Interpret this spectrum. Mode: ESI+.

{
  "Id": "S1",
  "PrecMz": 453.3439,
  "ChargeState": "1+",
  "ms2": [[96.081, 0.22, "C6H10N+"], [114.092, 1.00, "C6H12NO+"], [209.166, 0.56, "C12H21N2O+"], [227.176, 0.20, "C12H23N2O2+"], [247.114, 0.14], [265.122, 0.13], [322.250, 0.15, "C18H32N3O2+"], [344.219, 0.10], [360.195, 0.21], [377.226, 0.08], [378.207, 0.15]]
}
Ion formula probably C24H45N4O4+. RT 3.5 min.

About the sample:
Species: Bacillus
Instrument: Waters Vion IMS QTof
Sample: extract: ethyl acetate; strain: Bacillus phylogenetic group B1; material: fermentation broth supernatant; chromatography: Reversed phase; ACQUITY UPLC BEH C18 (50 x 2.1mm,1.7um)
Title: Metabolomics and Molecular Networking-Guided Screening of Bacillus-Derived Bioactive Compounds Against a Highly Lethal Vibrio Species
Accession: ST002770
